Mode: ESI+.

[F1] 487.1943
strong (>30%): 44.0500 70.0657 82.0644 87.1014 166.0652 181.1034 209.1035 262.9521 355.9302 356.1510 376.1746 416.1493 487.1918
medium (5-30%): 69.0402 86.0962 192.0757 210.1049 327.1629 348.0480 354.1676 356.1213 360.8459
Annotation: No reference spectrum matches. Formula: undetermined. Low-mass fragments fit 86.0962 C5H12N+, 82.0644 C5H8N+, 70.0657 C4H8N+, 44.0500 C2H6N+. Commonly read as 86.0962 (leucine or isoleucine immonium), 70.0657 (proline immonium), though other structures fit.

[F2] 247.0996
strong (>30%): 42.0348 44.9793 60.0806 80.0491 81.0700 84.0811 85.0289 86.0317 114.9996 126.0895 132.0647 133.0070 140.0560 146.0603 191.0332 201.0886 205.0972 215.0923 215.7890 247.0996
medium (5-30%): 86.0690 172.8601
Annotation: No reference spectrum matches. Formula: undetermined. Low-mass fragments fit 85.0289 C4H5O2+, 81.0700 C6H9+, 80.0491 C5H6N+. Commonly read as 85.0289 (the acylcarnitine marker), though other structures fit.

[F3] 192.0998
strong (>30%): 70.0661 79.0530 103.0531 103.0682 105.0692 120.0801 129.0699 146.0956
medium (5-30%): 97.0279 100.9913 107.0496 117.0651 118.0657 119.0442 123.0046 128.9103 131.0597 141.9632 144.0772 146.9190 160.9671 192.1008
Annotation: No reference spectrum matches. Formula: undetermined. Mass differences fit CH2O2 to 146.0956. Low-mass fragments fit 146.0956 C10H12N+, 131.0597 C8H7N2+, 120.0801 C8H10N+, 118.0657 C8H8N+, 105.0692 C8H9+. Commonly read as 120.0801 (phenylalanine immonium), though other structures fit.

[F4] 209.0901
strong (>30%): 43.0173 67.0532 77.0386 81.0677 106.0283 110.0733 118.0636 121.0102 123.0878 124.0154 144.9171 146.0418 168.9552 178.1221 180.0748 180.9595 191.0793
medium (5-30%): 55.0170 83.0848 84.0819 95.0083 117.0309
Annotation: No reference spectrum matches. Formula: undetermined. Mass differences fit H2O to 191.0793. Low-mass fragments fit 83.0848 C6H11+, 77.0386 C6H5+, 55.0170 C3H3O+, 43.0173 C2H3O+.

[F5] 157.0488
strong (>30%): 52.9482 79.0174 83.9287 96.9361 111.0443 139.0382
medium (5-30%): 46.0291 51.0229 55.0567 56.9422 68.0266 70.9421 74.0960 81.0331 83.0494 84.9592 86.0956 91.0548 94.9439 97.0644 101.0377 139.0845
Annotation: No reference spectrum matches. Formula: undetermined. Mass differences fit H2O to 139.0382, CH2O2 to 111.0443, C2H2O3 to 83.0494. Low-mass fragments fit 111.0443 C6H7O2+, 91.0548 C7H7+, 83.0494 C5H7O+, 79.0174 C5H3O+, 51.0229 C4H3+.

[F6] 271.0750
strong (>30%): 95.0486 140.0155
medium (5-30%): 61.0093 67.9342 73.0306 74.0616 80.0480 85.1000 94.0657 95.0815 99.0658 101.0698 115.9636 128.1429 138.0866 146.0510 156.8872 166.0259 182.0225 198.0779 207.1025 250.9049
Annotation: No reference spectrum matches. Formula: undetermined. Low-mass fragments fit 94.0657 C6H8N+.

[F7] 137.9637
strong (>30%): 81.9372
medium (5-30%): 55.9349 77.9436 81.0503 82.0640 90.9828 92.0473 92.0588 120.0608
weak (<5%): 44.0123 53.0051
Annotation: Reads as inorganic or metal-containing ion.

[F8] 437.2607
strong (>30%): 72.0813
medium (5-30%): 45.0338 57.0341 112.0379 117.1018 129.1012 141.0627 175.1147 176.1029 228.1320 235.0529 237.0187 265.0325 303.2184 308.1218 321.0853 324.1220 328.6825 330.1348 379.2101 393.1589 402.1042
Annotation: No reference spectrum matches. Formula: undetermined. Low-mass fragments fit 117.1018 C5H13N2O+, 72.0813 C4H10N+, 57.0341 C3H5O+, 45.0338 C2H5O+.

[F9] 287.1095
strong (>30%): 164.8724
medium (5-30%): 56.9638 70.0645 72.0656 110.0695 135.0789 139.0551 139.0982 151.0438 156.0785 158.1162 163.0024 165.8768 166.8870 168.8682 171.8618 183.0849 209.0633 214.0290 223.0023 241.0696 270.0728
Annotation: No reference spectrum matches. Formula: undetermined. Mass differences fit C6H6 to 209.0633. Low-mass fragments fit 70.0645 C4H8N+. Commonly read as 70.0645 (proline immonium), though other structures fit.

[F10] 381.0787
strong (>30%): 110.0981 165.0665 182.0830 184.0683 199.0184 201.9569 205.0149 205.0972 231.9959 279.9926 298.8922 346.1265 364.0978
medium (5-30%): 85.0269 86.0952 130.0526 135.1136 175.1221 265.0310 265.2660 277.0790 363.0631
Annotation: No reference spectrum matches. Formula: undetermined.

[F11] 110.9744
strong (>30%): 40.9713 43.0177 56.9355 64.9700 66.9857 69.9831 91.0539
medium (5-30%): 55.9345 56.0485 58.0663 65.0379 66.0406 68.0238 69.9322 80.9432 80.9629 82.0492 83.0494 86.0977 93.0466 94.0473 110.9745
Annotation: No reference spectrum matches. Formula: undetermined. Mass differences fit CH2O to 80.9629, CO2 to 66.9857, CH2O2 to 64.9700.

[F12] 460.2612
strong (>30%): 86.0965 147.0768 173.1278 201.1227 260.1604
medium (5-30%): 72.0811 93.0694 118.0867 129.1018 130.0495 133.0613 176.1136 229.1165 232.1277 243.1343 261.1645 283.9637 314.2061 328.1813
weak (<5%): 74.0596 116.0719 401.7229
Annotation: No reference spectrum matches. Formula: undetermined. Low-mass fragments fit 130.0495 C5H8NO3+, 118.0867 C5H12NO2+, 93.0694 C7H9+, 86.0965 C5H12N+, 72.0811 C4H10N+. Commonly read as 86.0965 (leucine or isoleucine immonium), though other structures fit.

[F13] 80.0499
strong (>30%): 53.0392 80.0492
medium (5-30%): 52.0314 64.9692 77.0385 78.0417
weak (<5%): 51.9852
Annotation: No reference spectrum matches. Formula: undetermined. Mass differences fit HCN to 53.0392. Low-mass fragments fit 53.0392 C4H5+.

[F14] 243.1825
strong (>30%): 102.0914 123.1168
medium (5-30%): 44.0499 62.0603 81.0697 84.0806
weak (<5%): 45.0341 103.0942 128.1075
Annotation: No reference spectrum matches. Formula: undetermined. Low-mass fragments fit 123.1168 C9H15+, 102.0914 C5H12NO+, 84.0806 C5H10N+, 81.0697 C6H9+, 62.0603 C2H8NO+, 44.0499 C2H6N+.

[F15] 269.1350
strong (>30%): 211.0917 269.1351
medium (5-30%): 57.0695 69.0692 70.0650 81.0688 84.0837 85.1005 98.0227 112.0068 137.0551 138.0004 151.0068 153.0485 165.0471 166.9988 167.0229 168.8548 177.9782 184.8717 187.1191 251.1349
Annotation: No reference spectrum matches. Formula: undetermined. Low-mass fragments fit 85.1005 C6H13+, 70.0650 C4H8N+, 69.0692 C5H9+, 57.0695 C4H9+.

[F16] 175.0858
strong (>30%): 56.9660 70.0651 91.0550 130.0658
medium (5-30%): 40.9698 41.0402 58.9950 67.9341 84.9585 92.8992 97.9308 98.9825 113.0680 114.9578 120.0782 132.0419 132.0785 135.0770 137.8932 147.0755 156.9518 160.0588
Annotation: Ion formula probably C10H11N2O+. Much of the strong signal is not assigned to this ion.

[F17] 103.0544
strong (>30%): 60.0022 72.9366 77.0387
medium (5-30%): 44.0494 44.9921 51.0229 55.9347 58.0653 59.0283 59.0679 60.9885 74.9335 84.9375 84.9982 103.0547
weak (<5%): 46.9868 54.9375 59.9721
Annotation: Ion formula probably C8H7+. The call may need more than this one scan. Much of the strong signal is not assigned to this ion.

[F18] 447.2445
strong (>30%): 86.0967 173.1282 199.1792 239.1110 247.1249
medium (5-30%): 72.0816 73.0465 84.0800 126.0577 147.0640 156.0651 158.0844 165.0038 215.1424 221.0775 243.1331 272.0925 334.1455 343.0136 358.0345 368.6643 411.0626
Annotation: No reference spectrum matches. Formula: undetermined. Low-mass fragments fit 86.0967 C5H12N+, 84.0800 C5H10N+. Commonly read as 86.0967 (leucine or isoleucine immonium), though other structures fit.

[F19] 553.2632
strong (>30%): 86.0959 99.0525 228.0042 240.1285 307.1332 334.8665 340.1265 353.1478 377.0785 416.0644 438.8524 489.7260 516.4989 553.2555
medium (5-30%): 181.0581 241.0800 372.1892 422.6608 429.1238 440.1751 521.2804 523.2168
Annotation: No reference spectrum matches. Formula: undetermined. Low-mass fragments fit 86.0959 C5H12N+. Commonly read as 86.0959 (leucine or isoleucine immonium), though other structures fit.

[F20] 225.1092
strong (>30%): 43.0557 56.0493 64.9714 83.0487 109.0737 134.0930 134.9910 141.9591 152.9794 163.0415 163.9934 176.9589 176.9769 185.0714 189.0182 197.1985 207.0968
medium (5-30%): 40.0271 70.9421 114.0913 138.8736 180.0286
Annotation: Ion formula probably C10H18NaO4+. The call may need more than this one scan. Much of the strong signal is not assigned to this ion.

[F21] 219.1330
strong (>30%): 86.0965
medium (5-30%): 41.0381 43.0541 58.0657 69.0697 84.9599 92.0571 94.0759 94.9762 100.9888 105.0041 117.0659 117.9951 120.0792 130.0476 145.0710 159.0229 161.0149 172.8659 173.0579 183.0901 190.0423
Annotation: Ion C9H19N2O4+, likely [M+H]+ of C9H18N2O4; structure open.

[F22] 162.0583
strong (>30%): 43.0176 [C2H3O+] 44.0130 [CH2NO+] 45.0342 [C2H5O+] 58.0661 58.9948 [C2H3S+] 60.0808 [C3H10N+] 72.0802 [C4H10N+] 85.0267 86.9898 [C3H3OS+] 100.1111 102.0894
medium (5-30%): 44.0499 [C2H6N+] 55.0546 [C4H7+] 65.0381 [C5H5+] 71.9504 91.0525 99.0246 103.0371 106.0633 107.0721 118.1233 120.0442
Annotation: Ion C6H12NO2S+, likely [M+H]+ of C6H11NO2S; structure open.
Ranked candidates for C6H11NO2S [M+H]+: CC1(C)NC(C(=O)O)CS1, p=0.13; other, p=0.87

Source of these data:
Organism: Homo sapiens
Acquired on: 6545 Q-TOF LC/MS
Data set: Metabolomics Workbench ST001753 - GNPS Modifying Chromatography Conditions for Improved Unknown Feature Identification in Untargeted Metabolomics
Keywords: GNPS
